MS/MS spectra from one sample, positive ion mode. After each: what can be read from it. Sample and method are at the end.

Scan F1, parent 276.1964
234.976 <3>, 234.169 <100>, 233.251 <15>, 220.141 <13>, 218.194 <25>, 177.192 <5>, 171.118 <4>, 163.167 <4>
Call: The ion is C17H26NO2+. This scan alone may not settle the call. Some main peaks are unassigned, so the spectrum may be mixed. RT = 0.3 min

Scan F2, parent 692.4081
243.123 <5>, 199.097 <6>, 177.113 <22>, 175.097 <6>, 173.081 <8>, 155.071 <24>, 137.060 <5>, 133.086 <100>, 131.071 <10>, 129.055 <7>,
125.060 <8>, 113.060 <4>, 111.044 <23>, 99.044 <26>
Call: Tentative composition C30H62NO16+. RT = 2.3 min.
Assigned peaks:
- m/z 99.044 C5H7O2+
- m/z 111.044 C6H7O2+
- m/z 113.060 C6H9O2+
- m/z 125.060 C7H9O2+
- m/z 129.055 C6H9O3+
- m/z 131.071 C6H11O3+
- m/z 133.086 C6H13O3+
- m/z 137.060 C8H9O2+
- m/z 155.071 C8H11O3+
- m/z 173.081 C8H13O4+
- m/z 175.097 C8H15O4+
- m/z 177.113 C8H17O4+
- m/z 199.097 C10H15O4+
- m/z 243.123 C12H19O5+

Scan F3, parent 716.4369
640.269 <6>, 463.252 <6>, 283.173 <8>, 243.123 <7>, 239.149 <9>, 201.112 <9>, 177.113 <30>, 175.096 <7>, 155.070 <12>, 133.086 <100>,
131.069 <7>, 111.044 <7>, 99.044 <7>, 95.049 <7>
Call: Small ions: 155.070 C8H11O3+, 133.086 C6H13O3+, 95.049 C6H7O+. No formula scored well. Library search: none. RT = 2.2 min

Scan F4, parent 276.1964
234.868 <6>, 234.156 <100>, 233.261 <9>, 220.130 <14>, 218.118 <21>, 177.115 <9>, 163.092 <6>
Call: Tentative composition C17H26NO2+. This scan alone may not settle the call. Some main peaks are unassigned, so the spectrum may be mixed. RT = 1.2 min

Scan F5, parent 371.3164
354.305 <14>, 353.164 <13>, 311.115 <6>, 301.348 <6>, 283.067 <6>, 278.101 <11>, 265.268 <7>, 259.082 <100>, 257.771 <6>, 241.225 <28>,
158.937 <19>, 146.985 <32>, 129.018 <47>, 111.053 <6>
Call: Tentative composition C22H43O4+. Some main peaks are unassigned, so the spectrum may be mixed. RT = 1.8 min

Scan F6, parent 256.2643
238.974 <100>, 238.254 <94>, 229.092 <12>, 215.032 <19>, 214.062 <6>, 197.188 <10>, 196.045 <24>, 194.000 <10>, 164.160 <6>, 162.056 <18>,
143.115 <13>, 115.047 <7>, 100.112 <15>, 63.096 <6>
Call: Neutral losses: H2O to 238.254. Small ions: 100.112 C6H14N+. No formula scored well. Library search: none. RT = 0.4 min

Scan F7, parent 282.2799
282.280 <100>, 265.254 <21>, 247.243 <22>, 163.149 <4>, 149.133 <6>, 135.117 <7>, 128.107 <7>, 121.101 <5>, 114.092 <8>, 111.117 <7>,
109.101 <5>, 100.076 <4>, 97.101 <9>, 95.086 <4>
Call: A weak lead: FA 18:1 amide, C18H35NO, [M+H]+. RT = 0.4 min.
Assigned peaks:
- m/z 95.086 C7H11+
- m/z 97.101 C7H13+
- m/z 100.076 C5H10NO+
- m/z 109.101 C8H13+
- m/z 111.117 C8H15+
- m/z 114.092 C6H12NO+
- m/z 121.101 C9H13+
- m/z 128.107 C7H14NO+
- m/z 135.117 C10H15+
- m/z 149.133 C11H17+
- m/z 247.243 C18H31+ loss of H2O + NH3
- m/z 265.254 C18H33O+ loss of NH3
- m/z 282.280 precursor

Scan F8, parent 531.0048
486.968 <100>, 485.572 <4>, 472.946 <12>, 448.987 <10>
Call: Reads as inorganic or metal-containing ion. RT = 2.7 min

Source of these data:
Species: Homo sapiens
Mass spectrometer: LTQ Orbitrap Velos
Material: cells
Treatment: mock infection
Strain: HEK293T-ACE2
Data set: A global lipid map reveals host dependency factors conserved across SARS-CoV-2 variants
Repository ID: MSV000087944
